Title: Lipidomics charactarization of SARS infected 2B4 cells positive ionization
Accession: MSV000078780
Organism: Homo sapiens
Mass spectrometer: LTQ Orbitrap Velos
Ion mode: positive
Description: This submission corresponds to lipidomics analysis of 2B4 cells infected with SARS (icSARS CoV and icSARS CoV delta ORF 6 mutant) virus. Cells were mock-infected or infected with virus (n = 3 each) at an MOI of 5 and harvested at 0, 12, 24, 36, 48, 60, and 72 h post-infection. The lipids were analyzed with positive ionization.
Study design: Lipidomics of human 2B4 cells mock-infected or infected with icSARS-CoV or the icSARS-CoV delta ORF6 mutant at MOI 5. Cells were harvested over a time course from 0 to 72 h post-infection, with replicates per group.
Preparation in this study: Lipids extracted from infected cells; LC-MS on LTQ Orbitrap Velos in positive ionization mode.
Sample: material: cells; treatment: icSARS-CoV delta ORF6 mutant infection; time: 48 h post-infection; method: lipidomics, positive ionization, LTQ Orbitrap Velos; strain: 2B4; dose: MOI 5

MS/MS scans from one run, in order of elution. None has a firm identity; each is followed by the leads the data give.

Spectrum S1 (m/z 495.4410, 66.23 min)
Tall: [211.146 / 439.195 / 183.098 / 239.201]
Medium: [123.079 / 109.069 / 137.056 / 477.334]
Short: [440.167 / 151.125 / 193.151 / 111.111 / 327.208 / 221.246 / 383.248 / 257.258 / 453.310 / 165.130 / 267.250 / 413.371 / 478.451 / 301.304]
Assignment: Ion formula probably C31H59O4+. This scan alone may not settle the call. Some main peaks are unassigned, so the spectrum may be mixed.

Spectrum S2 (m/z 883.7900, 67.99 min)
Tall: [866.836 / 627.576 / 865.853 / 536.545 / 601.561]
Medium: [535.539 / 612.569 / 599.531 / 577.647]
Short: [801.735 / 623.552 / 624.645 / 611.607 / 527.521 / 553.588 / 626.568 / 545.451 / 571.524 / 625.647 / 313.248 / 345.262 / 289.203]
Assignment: Ion formula probably C57H104NO5+. What was isolated is the M+1 isotope of that ion.

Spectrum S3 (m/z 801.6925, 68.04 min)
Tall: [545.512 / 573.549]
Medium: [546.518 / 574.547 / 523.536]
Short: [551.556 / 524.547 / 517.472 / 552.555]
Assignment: Composition C49H94NaO6+; not identified further. This scan alone may not settle the call.

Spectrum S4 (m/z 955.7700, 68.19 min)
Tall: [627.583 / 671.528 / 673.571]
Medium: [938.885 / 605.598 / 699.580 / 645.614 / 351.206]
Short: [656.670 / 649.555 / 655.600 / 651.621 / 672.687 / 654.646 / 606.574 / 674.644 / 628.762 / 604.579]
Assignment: Composition C61H104NaO6+; not identified further. This scan alone may not settle the call.

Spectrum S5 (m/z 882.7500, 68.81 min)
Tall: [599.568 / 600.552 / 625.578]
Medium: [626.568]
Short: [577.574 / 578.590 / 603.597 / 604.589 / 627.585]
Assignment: Ion formula probably C56H100NO6+. This scan alone may not settle the call.

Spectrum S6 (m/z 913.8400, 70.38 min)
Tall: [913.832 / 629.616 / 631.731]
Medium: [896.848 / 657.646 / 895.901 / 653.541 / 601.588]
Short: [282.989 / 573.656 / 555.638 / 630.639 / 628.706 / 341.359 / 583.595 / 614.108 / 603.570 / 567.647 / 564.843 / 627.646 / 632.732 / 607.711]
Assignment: Ion formula probably C59H110NO5+. What was isolated is the M+1 isotope of that ion.

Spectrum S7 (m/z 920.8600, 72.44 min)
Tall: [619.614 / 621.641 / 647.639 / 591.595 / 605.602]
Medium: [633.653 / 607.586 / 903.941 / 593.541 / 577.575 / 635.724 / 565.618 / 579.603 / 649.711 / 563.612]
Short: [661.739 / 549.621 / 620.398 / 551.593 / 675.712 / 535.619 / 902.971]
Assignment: Ion formula probably C58H114NO6+.

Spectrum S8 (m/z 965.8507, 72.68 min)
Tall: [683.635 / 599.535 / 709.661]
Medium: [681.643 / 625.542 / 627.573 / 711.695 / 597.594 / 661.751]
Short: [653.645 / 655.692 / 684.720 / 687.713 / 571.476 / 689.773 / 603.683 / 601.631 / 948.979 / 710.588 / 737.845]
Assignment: Ion formula probably C61H114NaO6+.
Peak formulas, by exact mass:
  711.695: C47H92NaO2+
  683.635: C46H83O3+
  653.645: C42H85O4+
  627.573: C42H75O3+
  625.542: C38H73O6+
  599.535: C38H72NaO3+
